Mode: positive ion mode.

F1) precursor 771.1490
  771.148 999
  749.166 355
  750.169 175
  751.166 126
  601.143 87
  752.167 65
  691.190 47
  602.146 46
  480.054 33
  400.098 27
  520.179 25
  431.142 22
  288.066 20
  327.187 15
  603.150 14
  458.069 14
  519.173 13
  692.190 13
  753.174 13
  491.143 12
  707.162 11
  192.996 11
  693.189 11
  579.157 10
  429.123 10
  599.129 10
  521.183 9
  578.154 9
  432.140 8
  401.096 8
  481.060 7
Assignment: Precursor loses SO3 to 691.190. Ion formula C37H36N2NaO9S3+; adduct and structure open. Another ion of the same compound would help confirm this. Retention 260 s.

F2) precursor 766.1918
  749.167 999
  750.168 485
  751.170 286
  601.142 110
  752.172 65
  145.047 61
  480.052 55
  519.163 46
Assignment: Precursor loses NH3 to 749.167. Tentative composition C37H40N3O9S3+. Another ion of the same compound would help confirm this. Retention 264 s.

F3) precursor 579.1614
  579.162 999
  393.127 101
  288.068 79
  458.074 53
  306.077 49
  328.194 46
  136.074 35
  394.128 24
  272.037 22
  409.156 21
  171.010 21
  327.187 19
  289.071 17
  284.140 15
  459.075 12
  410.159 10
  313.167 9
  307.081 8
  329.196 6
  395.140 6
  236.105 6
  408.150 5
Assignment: Ion formula C30H31N2O6S2+; adduct and structure open. Likely class: Benzene and substituted derivatives. Retention 275 s.
Candidates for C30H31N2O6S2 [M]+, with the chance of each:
CCNc1ccc(C(=C2C=CC(=[N+](CC)Cc3cccc(S(=O)(=O)O)c3)C=C2)c2ccccc2S(=O)(=O)O)cc1, p=0.30
something else, p=0.70

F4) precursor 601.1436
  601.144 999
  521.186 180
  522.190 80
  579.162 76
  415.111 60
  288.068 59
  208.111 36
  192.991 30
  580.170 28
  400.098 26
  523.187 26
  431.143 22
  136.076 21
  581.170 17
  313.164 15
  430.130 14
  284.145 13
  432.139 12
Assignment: Precursor loses SO3 to 521.186. C30H30N2NaO6S2+; most likely C30H30N2O6S2 as [M+Na]+. No structure assigned. Likely class: Benzene and substituted derivatives. Another ion of the same compound would help confirm this. Retention 275 s.

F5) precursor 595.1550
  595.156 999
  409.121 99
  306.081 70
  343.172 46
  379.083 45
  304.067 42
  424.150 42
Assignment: Tentative composition C30H31N2O7S2+. Retention 278 s.
Candidates, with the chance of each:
CCNc1ccc(C(=C2C=CC(=O)C=C2S(=O)(=O)O)c2ccc(N(CC)Cc3cccc(S(=O)(=O)O)c3)cc2)cc1 as [M+H]+, p=0.42
CCNc1ccc(C(=C2C=CC(=O)C=C2S(=O)(=O)O)c2ccc(N(CC)Cc3cccc([S+](=O)(O)O)c3)cc2)cc1 as [M]+, p=0.05
something else, p=0.53

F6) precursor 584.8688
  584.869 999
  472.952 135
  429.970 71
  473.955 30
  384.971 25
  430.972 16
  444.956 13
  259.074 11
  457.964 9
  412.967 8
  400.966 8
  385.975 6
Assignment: Likely inorganic or metal-containing ion. Retention 381 s.

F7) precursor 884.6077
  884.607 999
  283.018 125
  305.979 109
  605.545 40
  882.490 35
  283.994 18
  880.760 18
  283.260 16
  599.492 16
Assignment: Ion formula C46H87NNaO13+; adduct and structure open. Another ion of the same compound would help confirm this. Retention 605 s.

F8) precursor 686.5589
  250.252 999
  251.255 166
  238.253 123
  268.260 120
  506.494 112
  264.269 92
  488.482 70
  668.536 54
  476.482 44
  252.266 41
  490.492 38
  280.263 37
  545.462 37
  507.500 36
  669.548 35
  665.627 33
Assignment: Precursor loses C6H12O6 to 506.494. A weak lead: HexCer 33:1;O2, C39H75NO8, [M+H]+. Retention 609 s.

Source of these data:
Source given for the study: food metagenome
Mass spectrometer: maXis
Preparation in this study: Standard ethanol extraction of food; C18 reversed-phase UHPLC; Bruker maXis Impact qTOF, positive polarity LC-MS/MS.
Sample metadata: method: C18 UHPLC, positive mode, maXis Impact; material: cupcake, black frosting; extract: ethanol
Study: GFOP - Food - plate25 complex mixed
MassIVE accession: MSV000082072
